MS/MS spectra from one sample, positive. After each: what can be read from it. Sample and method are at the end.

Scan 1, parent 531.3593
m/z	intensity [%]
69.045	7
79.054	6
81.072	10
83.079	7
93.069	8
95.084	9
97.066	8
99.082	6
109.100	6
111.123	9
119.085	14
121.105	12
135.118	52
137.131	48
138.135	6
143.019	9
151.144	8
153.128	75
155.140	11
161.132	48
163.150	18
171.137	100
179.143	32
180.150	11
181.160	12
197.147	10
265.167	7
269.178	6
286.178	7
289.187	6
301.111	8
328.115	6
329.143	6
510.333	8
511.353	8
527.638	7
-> C28H51O9+; most likely C28H50O9 as [M+H]+. No structure assigned. Estimated probability 0.90. Eluted at 5.5 min.
Annotated peaks: 79.054: C6H7+; 93.069: C7H9+; 95.084: C7H11+; 97.066: C6H9O+; 99.082: C6H11O+; 109.100: C8H13+; 119.085: C9H11+; 135.118: C10H15+; 137.131: C10H17+; 143.019: C2H7O7+; 153.128: C10H17O+; 161.132: C12H17+; 163.150: C12H19+; 171.137: C10H19O2+; 179.143: C12H19O+; 181.160: C12H21O+; 265.167: C12H25O6+
Structure candidates for C28H50O9 [M+H]+, most likely first: CCCCCCC=CCC(CC(=O)OC(CCCCCCC)CC(=O)O)OC1OC(C)C(O)C(O)C1O 30%; CCCCCCC=CCC(CC(=O)O)OC(=O)CC(CCCCCCC)OC1OC(C)C(O)C(O)C1O (in silico) 5%; not listed 65%

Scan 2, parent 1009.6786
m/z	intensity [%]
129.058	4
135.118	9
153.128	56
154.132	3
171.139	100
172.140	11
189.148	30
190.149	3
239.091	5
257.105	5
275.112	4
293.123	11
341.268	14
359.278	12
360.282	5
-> Tentatively Rha-C10-C10, CCCCCCCC(CC(=O)O)OC(=O)CC(CCCCCCC)OC1OC(C)C(O)C(O)C1O or a related isomer (C26H48O9, [2M+H]+). This ion alone may not settle the call. Estimated probability 0.56. Eluted at 5.2 min.
Annotated peaks: 135.118: C10H15+; 153.128: C10H17O+; 171.139: C10H19O2+; 189.148: C10H21O3+; 239.091: C12H15O5+; 257.105: C12H17O6+; 275.112: C12H19O7+; 293.123: C12H21O8+; 341.268: C20H37O4+; 359.278: C20H39O5+

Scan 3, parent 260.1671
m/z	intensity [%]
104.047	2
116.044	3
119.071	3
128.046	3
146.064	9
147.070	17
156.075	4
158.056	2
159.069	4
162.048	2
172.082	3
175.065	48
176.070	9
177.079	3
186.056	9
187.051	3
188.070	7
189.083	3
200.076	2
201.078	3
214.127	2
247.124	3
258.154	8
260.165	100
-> C16H22NO2+; most likely C16H21NO2 as [M+H]+. No structure assigned. This scan alone may not settle the call. Estimated probability 0.76. Eluted at 5.5 min.
Annotated peaks: 188.070: C11H10NO2+; 260.165: precursor
Structure candidates for C16H21NO2 [M+H]+, most likely first: 2-heptyl-3-hydroxy-4(1H)-Quinolone, CCCCCCCc1nc2ccccc2c(O)c1O 29%; not listed 71%

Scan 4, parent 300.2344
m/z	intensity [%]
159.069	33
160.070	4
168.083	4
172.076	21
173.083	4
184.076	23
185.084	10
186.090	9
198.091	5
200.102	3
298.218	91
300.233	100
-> Composition C20H30NO+; not identified further. Eluted at 5.0 min.

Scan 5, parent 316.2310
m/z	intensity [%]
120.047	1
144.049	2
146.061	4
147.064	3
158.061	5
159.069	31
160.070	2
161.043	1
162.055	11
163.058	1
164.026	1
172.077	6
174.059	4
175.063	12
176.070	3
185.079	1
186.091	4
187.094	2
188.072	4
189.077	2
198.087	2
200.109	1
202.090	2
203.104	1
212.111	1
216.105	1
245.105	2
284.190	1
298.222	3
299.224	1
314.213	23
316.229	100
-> Ion formula probably C20H30NO2+. Estimated probability 0.77. Eluted at 5.2 min.
Annotated peaks: 146.061: C9H8NO+; 158.061: C10H8NO+; 162.055: C9H8NO2+; 172.077: C11H10NO+; 176.070: C10H10NO2+; 186.091: C12H12NO+; 188.072: C11H10NO2+; 203.104: C13H15O2+; 316.229: precursor

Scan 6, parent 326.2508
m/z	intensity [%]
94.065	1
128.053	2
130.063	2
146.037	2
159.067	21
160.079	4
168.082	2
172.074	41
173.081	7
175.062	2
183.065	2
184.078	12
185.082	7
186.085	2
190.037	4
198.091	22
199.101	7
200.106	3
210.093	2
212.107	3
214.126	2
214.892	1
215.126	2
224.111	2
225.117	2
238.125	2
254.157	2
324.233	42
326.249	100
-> C22H32NO+; most likely C22H31NO as [M+H]+. No structure assigned. Estimated probability 0.92. Eluted at 5.3 min.
Annotated peaks: 168.082: C12H10N+; 172.074: C11H10NO+; 198.091: C13H12NO+; 212.107: C14H14NO+; 254.157: C17H20NO+; 326.249: precursor
Structure candidates for C22H31NO [M+H]+, most likely first: 2-[(E)-tridec-4-enyl]-1H-quinolin-4-one, CCCCCCCCC=CCCCc1cc(=O)c2ccccc2[nH]1 30%; not listed 70%

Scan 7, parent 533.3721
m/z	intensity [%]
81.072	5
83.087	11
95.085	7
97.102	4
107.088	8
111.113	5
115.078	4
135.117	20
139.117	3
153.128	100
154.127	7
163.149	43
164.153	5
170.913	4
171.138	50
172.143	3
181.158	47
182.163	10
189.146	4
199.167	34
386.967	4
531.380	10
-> Tentatively CCCCCCCCCC(CC(=O)OC(CCCCCCC)CC(=O)O)OC1OC(C)C(O)C(O)C1O or a related isomer (C28H52O9, [M+H]+). Estimated probability 0.52. Eluted at 5.7 min.
Annotated peaks: 83.087: C6H11+; 95.085: C7H11+; 97.102: C7H13+; 135.117: C10H15+; 153.128: C10H17O+; 163.149: C12H19+; 171.138: C10H19O2+; 181.158: C12H21O+; 199.167: C12H23O2+
Structure candidates for C28H52O9 [M+H]+, most likely first: CCCCCCCCCC(CC(=O)OC(CCCCCCC)CC(=O)O)OC1OC(C)C(O)C(O)C1O 26%; CCCCCCCCCC(CC(=O)O)OC(=O)CC(CCCCCCC)OC1OC(C)C(O)C(O)C1O 18%; not listed 56%

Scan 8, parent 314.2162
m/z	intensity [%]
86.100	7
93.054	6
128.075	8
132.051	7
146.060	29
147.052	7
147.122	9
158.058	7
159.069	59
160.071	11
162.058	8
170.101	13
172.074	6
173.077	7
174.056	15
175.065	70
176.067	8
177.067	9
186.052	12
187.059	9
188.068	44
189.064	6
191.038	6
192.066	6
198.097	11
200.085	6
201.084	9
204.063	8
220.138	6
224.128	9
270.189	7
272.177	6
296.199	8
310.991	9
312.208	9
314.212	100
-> Likely metal adduct ion. This scan alone may not settle the call. Estimated probability 0.64. Eluted at 5.4 min.

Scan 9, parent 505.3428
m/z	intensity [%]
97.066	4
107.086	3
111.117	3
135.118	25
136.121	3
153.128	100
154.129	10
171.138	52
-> Likely Rha-C10-C10, CCCCCCCC(CC(=O)O)OC(=O)CC(CCCCCCC)OC1OC(C)C(O)C(O)C1O or a close isomer (C26H48O9, [M+H]+). Class: Fatty Acyls. Estimated probability 0.80. Eluted at 5.2 min.
Annotated peaks: 135.118: C10H15+; 153.128: C10H17O+; 171.138: C10H19O2+
Structure candidates for C26H48O9 [M+H]+, most likely first: Rha-C10-C10, CCCCCCCC(CC(=O)O)OC(=O)CC(CCCCCCC)OC1OC(C)C(O)C(O)C1O 80%; not listed 20%

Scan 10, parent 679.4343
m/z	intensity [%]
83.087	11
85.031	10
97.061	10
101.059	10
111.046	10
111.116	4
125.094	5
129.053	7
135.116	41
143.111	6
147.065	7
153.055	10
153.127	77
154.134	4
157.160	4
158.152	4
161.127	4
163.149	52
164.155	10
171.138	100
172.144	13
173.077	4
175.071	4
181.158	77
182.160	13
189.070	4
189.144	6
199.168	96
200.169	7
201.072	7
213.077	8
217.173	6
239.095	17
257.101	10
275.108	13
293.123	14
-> Tentatively CCCCCCCCCC(CC(=O)OC(CCCCCCC)CC(=O)O)OC1OC(C)C(O)C(O)C1OC1OC(C)C(O)C(O)C1O or a related isomer (C34H62O13, [M+H]+). Estimated probability 0.52. Eluted at 5.4 min.
Annotated peaks: 101.059: C5H9O2+; 111.046: C6H7O2+; 111.116: C8H15+; 125.094: C8H13O+; 129.053: C6H9O3+; 135.116: C10H15+; 147.065: C6H11O4+; 153.055: C8H9O3+; 153.127: C10H17O+; 157.160: C10H21O+; 163.149: C12H19+; 171.138: C10H19O2+; 181.158: C12H21O+; 189.070: C15H9+; 199.168: C12H23O2+; 201.072: C16H9+; 213.077: C10H13O5+; 257.101: C12H17O6+; 275.108: C19H15O2+; 293.123: C12H21O8+
Structure candidates for C34H62O13 [M+H]+, most likely first: CCCCCCCCCC(CC(=O)OC(CCCCCCC)CC(=O)O)OC1OC(C)C(O)C(O)C1OC1OC(C)C(O)C(O)C1O 18%; CCCCCCCCCC(CC(=O)O)OC(=O)CC(CCCCCCC)OC1OC(C)C(O)C(O)C1OC1OC(C)C(O)C(O)C1O 14%; not listed 68%

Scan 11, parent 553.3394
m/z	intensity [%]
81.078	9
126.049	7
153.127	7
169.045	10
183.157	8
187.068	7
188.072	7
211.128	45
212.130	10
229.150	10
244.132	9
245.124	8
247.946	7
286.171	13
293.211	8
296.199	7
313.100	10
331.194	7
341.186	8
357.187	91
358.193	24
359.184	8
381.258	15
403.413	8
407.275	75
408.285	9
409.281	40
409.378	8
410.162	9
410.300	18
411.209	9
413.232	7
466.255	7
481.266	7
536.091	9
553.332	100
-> C28H50NaO9+; most likely C28H50O9 as [M+Na]+. No structure assigned. Class: Fatty Acyls. This scan alone may not settle the call. Estimated probability 0.92. Eluted at 5.6 min.
Annotated peaks: 153.127: C10H17O+; 169.045: C6H10NaO4+; 211.128: C10H20NaO3+; 381.258: C20H38NaO5+; 407.275: C22H40NaO5+; 409.281: C20H41O8+; 553.332: precursor
Structure candidates for C28H50O9 [M+Na]+, most likely first: CCCCCCC=CCC(CC(=O)OC(CCCCCCC)CC(=O)O)OC1OC(C)C(O)C(O)C1O 18%; CCCCCCCC=CC(CC(=O)O)OC(=O)CC(CCCCCCC)OC1OC(C)C(O)C(O)C1O (in silico) 6%; not listed 76%

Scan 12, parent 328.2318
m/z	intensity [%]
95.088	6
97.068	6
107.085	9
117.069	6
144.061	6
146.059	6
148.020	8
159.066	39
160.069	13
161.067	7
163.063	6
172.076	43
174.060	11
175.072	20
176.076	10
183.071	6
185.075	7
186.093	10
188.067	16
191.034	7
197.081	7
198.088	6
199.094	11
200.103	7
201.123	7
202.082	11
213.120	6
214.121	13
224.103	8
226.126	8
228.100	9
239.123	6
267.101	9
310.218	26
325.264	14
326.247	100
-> Ion formula probably C21H30NO2+. This scan alone may not settle the call. Eluted at 5.1 min.

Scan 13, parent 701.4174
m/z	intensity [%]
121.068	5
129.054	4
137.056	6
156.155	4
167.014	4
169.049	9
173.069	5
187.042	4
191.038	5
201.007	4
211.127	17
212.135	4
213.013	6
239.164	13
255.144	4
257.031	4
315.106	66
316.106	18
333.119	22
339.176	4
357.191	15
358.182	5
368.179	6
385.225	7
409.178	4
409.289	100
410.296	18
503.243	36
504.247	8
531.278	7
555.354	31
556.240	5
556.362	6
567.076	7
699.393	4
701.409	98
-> Tentatively CCCCCCCCCC(CC(=O)O)OC(=O)CC(CCCCCCC)OC1OC(C)C(O)C(O)C1OC1OC(C)C(O)C(O)C1O or a related isomer (C34H62O13, [M+Na]+). Estimated probability 0.52. Eluted at 5.3 min.
Annotated peaks: 137.056: C6H10NaO2+; 385.225: C20H33O7+; 409.289: C22H42NaO5+; 701.409: precursor
Structure candidates for C34H62O13 [M+Na]+, most likely first: CCCCCCCCCC(CC(=O)O)OC(=O)CC(CCCCCCC)OC1OC(C)C(O)C(O)C1OC1OC(C)C(O)C(O)C1O 38%; not listed 62%

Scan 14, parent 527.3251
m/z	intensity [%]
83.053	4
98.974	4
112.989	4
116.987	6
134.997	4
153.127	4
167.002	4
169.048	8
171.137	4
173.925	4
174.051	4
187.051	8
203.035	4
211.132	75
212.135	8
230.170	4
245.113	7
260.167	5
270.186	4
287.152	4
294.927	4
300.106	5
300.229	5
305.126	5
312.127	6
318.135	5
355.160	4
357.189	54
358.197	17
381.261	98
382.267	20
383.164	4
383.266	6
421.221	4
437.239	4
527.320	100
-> Tentatively Rha-C10-C10, CCCCCCCC(CC(=O)O)OC(=O)CC(CCCCCCC)OC1OC(C)C(O)C(O)C1O or a related isomer (C26H48O9, [M+Na]+). This scan alone may not settle the call. Estimated probability 0.55. Eluted at 5.1 min.
Annotated peaks: 203.035: C11H7O4+; 305.126: C13H21O8+; 381.261: C20H38NaO5+; 527.320: precursor
Structure candidates for C26H48O9 [M+Na]+, most likely first: Rha-C10-C10, CCCCCCCC(CC(=O)O)OC(=O)CC(CCCCCCC)OC1OC(C)C(O)C(O)C1O 55%; not listed 45%

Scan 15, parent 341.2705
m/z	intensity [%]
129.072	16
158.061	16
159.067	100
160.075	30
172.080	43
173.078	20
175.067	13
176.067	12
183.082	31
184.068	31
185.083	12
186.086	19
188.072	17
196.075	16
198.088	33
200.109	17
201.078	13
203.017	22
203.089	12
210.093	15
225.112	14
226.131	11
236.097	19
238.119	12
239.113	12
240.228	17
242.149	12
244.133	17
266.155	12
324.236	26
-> Ion formula probably C20H37O4+. This ion alone may not settle the call. Some main peaks are unassigned, so the spectrum may be mixed. Eluted at 5.2 min.

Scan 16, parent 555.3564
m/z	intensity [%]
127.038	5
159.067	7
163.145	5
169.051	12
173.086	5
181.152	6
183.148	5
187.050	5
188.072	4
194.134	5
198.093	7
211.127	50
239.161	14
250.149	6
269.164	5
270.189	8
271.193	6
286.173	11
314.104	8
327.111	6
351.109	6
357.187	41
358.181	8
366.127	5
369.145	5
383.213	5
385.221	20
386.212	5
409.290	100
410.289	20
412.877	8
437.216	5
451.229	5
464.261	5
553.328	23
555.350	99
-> Ion formula probably C28H52NaO9+. This scan alone may not settle the call. Estimated probability 0.67. Eluted at 5.7 min.
Annotated peaks: 169.051: C8H9O4+; 271.193: C15H27O4+; 409.290: C22H42NaO5+; 555.350: precursor
Structure candidates for C28H52O9 [M+Na]+, most likely first: CCCCCCCCCC(CC(=O)O)OC(=O)CC(CCCCCCC)OC1OC(C)C(O)C(O)C1O 26%; CCCCCCCCCC(CC(=O)OC(CCCCCCC)CC(=O)O)OC1OC(C)C(O)C(O)C1O 9%; not listed 65%

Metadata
Species: Pseudomonas aeruginosa
Acquired on: microTOF LC
Extract: ethyl acetate/methanol
Genotype: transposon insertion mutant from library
Strain: PA14
Data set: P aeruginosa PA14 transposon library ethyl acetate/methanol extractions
Tags: proteomics
